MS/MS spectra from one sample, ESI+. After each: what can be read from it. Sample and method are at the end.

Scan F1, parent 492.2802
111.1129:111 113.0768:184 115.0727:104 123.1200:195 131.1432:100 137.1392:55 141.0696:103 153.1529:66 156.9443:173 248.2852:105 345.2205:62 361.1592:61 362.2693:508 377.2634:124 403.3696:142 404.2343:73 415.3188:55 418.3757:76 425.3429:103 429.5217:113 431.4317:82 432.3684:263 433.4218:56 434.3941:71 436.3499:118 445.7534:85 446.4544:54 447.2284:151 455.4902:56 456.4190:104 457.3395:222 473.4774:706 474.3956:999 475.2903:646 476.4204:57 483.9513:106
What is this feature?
Ion formula C23H42NO10+; adduct and structure open. This scan alone may not settle the call. Much of the strong signal is not assigned to this ion. tR 6.5 min.

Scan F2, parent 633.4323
121.0649:234[C8H9O+] 123.0811:21 131.0705:68[C6H11O3+] 133.0862:999[C6H13O3+] 147.0809:128[C10H11O+] 149.0966:64[C10H13O+] 163.1125:36 165.0914:352[C10H13O2+] 167.1066:41[C10H15O2+] 175.0971:33 177.1125:274[C8H17O4+] 191.1071:51[C12H15O2+] 193.1225:45[C12H17O2+] 209.1177:162[C12H17O3+] 211.1328:36 221.1387:40 235.1336:38 247.2063:439[C17H27O+] 255.1595:24 273.2219:79[C19H29O+] 289.2528:22 291.2325:887[C19H31O2+] 315.1799:25 317.2474:29 335.2582:84[C21H35O3+] 359.2058:27 403.2328:32 447.2598:145[C22H39O9+] 573.4017:84[C31H57O9+]
Which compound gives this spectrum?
Best ion formula, uncertain: C32H61N2O10+. tR 6.5 min.
Chance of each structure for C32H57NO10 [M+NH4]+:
  CCCCCCCCCc1ccc(OCCOCCOCCOCCOCCOCCOCCOCCOC(N)=O)cc1 (in silico), p=0.18
  other, p=0.82

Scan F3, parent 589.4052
121.0648:182[C8H9O+] 131.0705:47[C6H11O3+] 133.0862:999[C6H13O3+] 147.0806:80[C10H11O+] 149.0965:24 165.0914:393[C10H13O2+] 167.1075:35 175.0969:22 177.1124:394[C8H17O4+] 191.1068:68[C12H15O2+] 209.1175:260[C12H17O3+] 211.1329:51[C12H19O3+] 221.1388:95[C10H21O5+] 235.1333:28 247.2062:301[C17H27O+] 253.1429:30 255.1594:21 271.1536:39 273.2215:58[C19H29O+] 289.2514:20 291.2324:817[C19H31O2+] 315.1808:106[C16H27O6+] 317.2487:37 335.2590:210[C21H35O3+] 359.2068:82[C18H31O7+] 403.2334:726[C20H35O8+] 485.3476:35 529.3745:575[C29H53O8+]
Identity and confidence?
C30H57N2O9+; most likely C30H53NO9 as [M+NH4]+. No structure assigned. tR 6.6 min.
Chance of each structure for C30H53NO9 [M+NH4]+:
  CCCCCCCCCc1ccc(OCCOCCOCCOCCOCCOCCOCCOC(N)=O)cc1 (in silico), p=0.11
  other, p=0.89

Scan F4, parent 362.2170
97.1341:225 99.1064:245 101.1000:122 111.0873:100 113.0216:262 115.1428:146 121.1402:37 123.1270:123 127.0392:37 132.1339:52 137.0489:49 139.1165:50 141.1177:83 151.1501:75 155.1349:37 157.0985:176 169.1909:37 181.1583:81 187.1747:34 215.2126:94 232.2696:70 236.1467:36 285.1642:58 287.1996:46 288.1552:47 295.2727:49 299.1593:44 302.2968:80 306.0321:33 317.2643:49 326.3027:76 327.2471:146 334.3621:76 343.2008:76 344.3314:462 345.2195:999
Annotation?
Ion formula C17H32NO7+; adduct and structure open. This scan alone may not settle the call. Much of the strong signal is not assigned to this ion. tR 6.6 min.

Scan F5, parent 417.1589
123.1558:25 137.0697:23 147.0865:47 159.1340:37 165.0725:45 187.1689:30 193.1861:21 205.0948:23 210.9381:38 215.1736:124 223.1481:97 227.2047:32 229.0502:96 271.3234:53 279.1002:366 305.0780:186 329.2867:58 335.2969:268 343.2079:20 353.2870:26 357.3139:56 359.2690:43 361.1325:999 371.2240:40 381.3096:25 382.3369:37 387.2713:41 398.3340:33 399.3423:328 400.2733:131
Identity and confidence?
Best ion formula, uncertain: C19H31O6P2+. This scan alone may not settle the call. tR 6.6 min.

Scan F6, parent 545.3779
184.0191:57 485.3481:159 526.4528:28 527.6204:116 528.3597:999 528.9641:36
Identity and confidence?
Best ion formula, uncertain: C28H53N2O8+. This scan alone may not settle the call. Much of the strong signal is not assigned to this ion. tR 6.7 min.

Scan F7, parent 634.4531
97.0650:21 99.0439:23 115.0756:22 121.0649:213[C8H9O+] 121.1012:21 123.0806:33 131.0703:61[C6H11O3+] 133.0861:999[C6H13O3+] 135.0802:43[C9H11O+] 147.0808:148[C10H11O+] 149.0964:87[C10H13O+] 163.1120:44[C11H15O+] 165.0912:272[C10H13O2+] 167.1069:27 175.0968:36 177.1124:235[C8H17O4+] 184.0736:149[C9H12O4+•] 191.1064:50[C12H15O2+] 193.1223:31 209.1174:110[C12H17O3+] 211.1328:29 221.1402:27 235.1339:23 245.1915:21 247.2061:580[C17H27O+] 273.2222:65[C19H29O+] 289.2523:32 291.2323:865[C19H31O2+] 335.2587:64[C21H35O3+]
What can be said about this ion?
Tentatively Nonoxynol-9, CCCCCCCCCc1ccc(OCCOCCOCCOCCOCCOCCOCCOCCOCCO)cc1 (C33H60O10, [M+NH4]+). Likely class: Phenol ethers. tR 6.7 min.
Chance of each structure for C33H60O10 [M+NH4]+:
  Nonoxynol-9, CCCCCCCCCc1ccc(OCCOCCOCCOCCOCCOCCOCCOCCOCCO)cc1, p=0.52
  CCC(C)CCC(CC)c1ccc(OCCOCCOCCOCCOCCOCCOCCOCCOCCO)cc1, p=0.07
  CCC(C)CC(C)(CC)c1ccc(OCCOCCOCCOCCOCCOCCOCCOCCOCCO)cc1, p=0.06
  CCCCCCC(C)(C)c1ccc(OCCOCCOCCOCCOCCOCCOCCOCCOCCO)cc1, p=0.05
  other, p=0.30

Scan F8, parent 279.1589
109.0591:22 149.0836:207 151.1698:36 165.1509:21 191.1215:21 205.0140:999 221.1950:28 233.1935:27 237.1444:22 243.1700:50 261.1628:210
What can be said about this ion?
Ion formula C16H23O4+; adduct and structure open. This scan alone may not settle the call. Much of the strong signal is not assigned to this ion. tR 6.7 min.

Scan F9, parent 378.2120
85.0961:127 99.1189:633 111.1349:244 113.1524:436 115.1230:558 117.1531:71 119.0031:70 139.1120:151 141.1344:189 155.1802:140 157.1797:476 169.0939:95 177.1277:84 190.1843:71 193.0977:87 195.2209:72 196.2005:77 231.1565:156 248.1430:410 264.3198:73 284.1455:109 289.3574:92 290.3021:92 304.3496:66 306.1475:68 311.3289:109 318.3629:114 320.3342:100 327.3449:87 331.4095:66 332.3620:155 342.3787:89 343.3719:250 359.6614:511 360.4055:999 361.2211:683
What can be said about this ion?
Best ion formula, uncertain: C17H32NO8+. This scan alone may not settle the call. Much of the strong signal is not assigned to this ion. tR 6.7 min.

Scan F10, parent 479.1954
117.0101:525 127.0156:514[C2H8O4P+] 147.0209:389[C5H8O3P+] 159.0206:39 161.0364:20 165.0315:76[C5H10O4P+] 179.0471:288[C6H12O4P+] 188.9718:33 195.0422:102[C6H12O5P+] 197.0579:20 206.9824:46[C2H9O7P2+] 209.0577:218[C7H14O5P+] 211.0523:82[C10H12O3P+] 215.0829:26 227.0685:116 243.0188:257[C6H13O6P2+] 267.1155:30 273.0294:999[C7H15O7P2+] 323.1776:125[C18H28O3P+] 353.1885:193[C19H30O4P+] 479.1899:145
Which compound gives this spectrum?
C21H37O8P2+; most likely C21H36O8P2 as [M+H]+. No structure assigned. tR 6.7 min.
Chance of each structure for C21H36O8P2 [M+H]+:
  COP(=O)(OC)OCC1(CO)COP(Oc2ccc(C(C)(C)C)cc2C(C)(C)C)OC1 (in silico), p=0.13
  other, p=0.87

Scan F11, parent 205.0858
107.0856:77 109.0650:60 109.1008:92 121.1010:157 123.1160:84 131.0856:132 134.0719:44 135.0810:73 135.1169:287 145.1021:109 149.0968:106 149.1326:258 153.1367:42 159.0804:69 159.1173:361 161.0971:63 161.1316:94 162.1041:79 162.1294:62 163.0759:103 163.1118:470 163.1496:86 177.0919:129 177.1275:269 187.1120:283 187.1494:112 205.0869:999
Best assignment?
Best ion formula, uncertain: C12H13O3+. This scan alone may not settle the call. tR 6.8 min.

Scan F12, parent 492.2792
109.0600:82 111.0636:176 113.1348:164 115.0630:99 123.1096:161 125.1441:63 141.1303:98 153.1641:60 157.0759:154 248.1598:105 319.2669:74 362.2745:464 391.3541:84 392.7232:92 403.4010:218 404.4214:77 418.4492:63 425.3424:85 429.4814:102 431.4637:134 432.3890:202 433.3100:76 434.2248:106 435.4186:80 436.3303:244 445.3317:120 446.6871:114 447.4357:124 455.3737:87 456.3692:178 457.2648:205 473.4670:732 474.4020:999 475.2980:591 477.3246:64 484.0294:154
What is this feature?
Ion formula C23H42NO10+; adduct and structure open. This scan alone may not settle the call. Much of the strong signal is not assigned to this ion. tR 6.9 min.

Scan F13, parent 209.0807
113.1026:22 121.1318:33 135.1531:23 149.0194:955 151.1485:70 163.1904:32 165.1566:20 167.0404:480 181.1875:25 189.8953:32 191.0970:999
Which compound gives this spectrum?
Best ion formula, uncertain: C11H13O4+. Much of the strong signal is not assigned to this ion. tR 6.9 min.

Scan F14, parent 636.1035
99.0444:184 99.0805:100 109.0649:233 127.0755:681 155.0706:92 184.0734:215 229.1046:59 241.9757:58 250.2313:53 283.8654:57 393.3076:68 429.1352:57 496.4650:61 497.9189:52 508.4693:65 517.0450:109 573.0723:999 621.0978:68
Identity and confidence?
Low-mass fragments fit 155.0706 C8H11O3+, 127.0755 C7H11O2+, 109.0649 C7H9O+, 99.0805 C6H11O+, 99.0444 C5H7O2+. No confident formula. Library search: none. tR 6.9 min.

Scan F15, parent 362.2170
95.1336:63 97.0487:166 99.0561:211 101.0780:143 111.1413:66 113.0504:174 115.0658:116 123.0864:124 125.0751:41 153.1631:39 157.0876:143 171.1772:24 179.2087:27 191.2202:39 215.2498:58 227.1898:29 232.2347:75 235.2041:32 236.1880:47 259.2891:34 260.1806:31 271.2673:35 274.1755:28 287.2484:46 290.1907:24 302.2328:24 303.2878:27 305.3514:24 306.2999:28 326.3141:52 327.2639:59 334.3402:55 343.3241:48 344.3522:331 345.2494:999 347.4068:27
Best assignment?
Ion formula C17H32NO7+; adduct and structure open. This scan alone may not settle the call. Much of the strong signal is not assigned to this ion. tR 7.0 min.

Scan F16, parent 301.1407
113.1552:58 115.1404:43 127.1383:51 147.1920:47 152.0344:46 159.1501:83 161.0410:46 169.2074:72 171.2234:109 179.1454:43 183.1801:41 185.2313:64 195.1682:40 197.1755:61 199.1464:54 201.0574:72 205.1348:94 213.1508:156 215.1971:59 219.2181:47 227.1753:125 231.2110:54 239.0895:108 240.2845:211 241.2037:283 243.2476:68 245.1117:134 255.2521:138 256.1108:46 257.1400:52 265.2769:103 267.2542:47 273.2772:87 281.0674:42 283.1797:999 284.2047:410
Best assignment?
Best ion formula, uncertain: C16H22NaO4+. This ion alone may not settle the call. Much of the strong signal is not assigned to this ion. tR 7.0 min.

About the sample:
Source: Homo sapiens
Mass spectrometer: LTQ Orbitrap Velos
Preparation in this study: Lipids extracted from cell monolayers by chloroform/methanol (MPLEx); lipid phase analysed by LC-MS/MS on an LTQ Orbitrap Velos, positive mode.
Sample: time: 24 h; extract: chloroform/methanol lipid phase (MPLEx); method: lipidomics LC-MS/MS positive mode, LTQ Orbitrap Velos; treatment: mock infection (no virus); material: hepatocarcinoma cell line cells
Title: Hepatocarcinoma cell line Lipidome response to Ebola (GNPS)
Keywords: omics, lipidomics, Ebola
